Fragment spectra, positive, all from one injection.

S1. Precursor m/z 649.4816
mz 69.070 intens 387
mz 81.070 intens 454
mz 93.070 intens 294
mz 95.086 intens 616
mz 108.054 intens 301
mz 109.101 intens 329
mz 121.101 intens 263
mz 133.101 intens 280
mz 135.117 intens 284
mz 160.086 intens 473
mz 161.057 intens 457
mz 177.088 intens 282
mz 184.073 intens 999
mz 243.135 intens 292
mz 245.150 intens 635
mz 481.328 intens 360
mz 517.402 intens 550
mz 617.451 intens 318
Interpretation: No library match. No formula scored well. Low-mass fragments fit 109.101 C8H13+, 95.086 C7H11+, 93.070 C7H9+, 81.070 C6H9+, 69.070 C5H9+. tR 8.3 min.

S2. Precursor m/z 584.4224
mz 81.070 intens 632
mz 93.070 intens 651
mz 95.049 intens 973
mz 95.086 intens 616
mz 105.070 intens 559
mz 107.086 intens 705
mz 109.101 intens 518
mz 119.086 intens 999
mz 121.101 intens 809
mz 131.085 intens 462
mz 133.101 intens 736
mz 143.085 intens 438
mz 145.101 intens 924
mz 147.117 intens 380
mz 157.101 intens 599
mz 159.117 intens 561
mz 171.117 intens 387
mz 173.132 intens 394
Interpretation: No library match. No formula scored well. Low-mass fragments fit 173.132 C13H17+, 171.117 C13H15+, 159.117 C12H15+, 157.101 C12H13+, 147.117 C11H15+, 145.101 C11H13+, 143.085 C11H11+, 131.085 C10H11+, 119.086 C9H11+, 109.101 C8H13+, 107.086 C8H11+, 105.070 C8H9+, 95.086 C7H11+, 95.049 C6H7O+, 93.070 C7H9+, 81.070 C6H9+. tR 8.3 min.

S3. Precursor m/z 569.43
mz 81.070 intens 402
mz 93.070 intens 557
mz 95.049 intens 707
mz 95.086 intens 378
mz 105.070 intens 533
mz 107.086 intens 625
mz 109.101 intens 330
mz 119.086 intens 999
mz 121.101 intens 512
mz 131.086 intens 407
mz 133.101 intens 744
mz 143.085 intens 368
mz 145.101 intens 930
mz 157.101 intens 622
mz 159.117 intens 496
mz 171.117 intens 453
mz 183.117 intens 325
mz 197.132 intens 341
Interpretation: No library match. No formula scored well. Low-mass fragments fit 171.117 C13H15+, 159.117 C12H15+, 157.101 C12H13+, 145.101 C11H13+, 143.085 C11H11+, 131.086 C10H11+, 119.086 C9H11+, 109.101 C8H13+, 107.086 C8H11+, 105.070 C8H9+, 95.086 C7H11+, 95.049 C6H7O+, 93.070 C7H9+, 81.070 C6H9+. tR 8.3 min.

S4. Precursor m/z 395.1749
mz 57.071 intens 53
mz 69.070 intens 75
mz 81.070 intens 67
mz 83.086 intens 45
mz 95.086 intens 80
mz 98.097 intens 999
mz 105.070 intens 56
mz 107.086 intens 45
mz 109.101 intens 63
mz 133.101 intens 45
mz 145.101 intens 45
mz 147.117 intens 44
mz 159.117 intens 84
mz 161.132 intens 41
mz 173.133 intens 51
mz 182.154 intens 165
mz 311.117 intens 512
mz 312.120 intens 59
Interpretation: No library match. No formula scored well. Low-mass fragments fit 173.133 C13H17+, 159.117 C12H15+, 109.101 C8H13+, 105.070 C8H9+, 98.097 C6H12N+, 95.086 C7H11+, 81.070 C6H9+, 69.070 C5H9+, 57.071 C4H9+. tR 8.3 min.

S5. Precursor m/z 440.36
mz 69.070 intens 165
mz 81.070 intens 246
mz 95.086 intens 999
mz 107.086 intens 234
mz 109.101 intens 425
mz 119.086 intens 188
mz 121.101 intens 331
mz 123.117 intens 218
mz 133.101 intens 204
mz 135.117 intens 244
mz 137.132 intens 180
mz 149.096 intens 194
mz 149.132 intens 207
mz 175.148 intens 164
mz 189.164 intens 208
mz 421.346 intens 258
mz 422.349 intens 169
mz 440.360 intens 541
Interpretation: Likely formula C30H46O2 ([M+H]+, ion C30H47O2+). The selected precursor is its M+1 isotope peak. tR 8.3 min.

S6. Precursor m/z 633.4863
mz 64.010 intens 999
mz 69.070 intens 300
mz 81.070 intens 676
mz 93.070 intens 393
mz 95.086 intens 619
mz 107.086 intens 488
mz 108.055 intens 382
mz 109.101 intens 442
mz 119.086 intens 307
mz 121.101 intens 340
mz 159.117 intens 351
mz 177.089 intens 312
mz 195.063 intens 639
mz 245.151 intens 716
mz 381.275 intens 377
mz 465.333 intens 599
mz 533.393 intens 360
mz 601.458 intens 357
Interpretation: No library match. No formula scored well. Low-mass fragments fit 159.117 C12H15+, 119.086 C9H11+, 109.101 C8H13+, 107.086 C8H11+, 95.086 C7H11+, 93.070 C7H9+, 81.070 C6H9+, 69.070 C5H9+. tR 8.3 min.

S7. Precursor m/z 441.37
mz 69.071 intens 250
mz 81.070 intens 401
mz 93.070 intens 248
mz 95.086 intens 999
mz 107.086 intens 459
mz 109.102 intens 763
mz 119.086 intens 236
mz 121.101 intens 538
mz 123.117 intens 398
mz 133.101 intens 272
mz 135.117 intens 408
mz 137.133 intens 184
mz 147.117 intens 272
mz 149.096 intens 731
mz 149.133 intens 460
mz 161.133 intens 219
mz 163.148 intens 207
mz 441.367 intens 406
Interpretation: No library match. No formula scored well. Low-mass fragments fit 163.148 C12H19+, 161.133 C12H17+, 149.133 C11H17+, 149.096 C10H13O+, 147.117 C11H15+, 137.133 C10H17+, 123.117 C9H15+, 119.086 C9H11+, 109.102 C8H13+, 107.086 C8H11+, 95.086 C7H11+, 93.070 C7H9+, 81.070 C6H9+, 69.071 C5H9+. tR 8.3 min.

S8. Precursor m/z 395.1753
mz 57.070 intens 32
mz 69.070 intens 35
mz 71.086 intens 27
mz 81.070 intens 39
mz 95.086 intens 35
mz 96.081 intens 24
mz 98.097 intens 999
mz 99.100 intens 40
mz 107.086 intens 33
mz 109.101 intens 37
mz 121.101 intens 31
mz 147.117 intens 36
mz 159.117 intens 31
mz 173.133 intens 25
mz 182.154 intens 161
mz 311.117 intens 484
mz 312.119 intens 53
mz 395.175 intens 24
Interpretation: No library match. No formula scored well. Low-mass fragments fit 98.097 C6H12N+. tR 8.4 min.

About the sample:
Species: Euphorbiaceae
MS platform: Q-Exactive Plus
Preparation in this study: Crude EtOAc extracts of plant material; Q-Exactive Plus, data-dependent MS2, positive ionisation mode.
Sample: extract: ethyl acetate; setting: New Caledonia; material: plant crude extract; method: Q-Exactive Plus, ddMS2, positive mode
Title: New Caledonian Euphorbiaceae part1
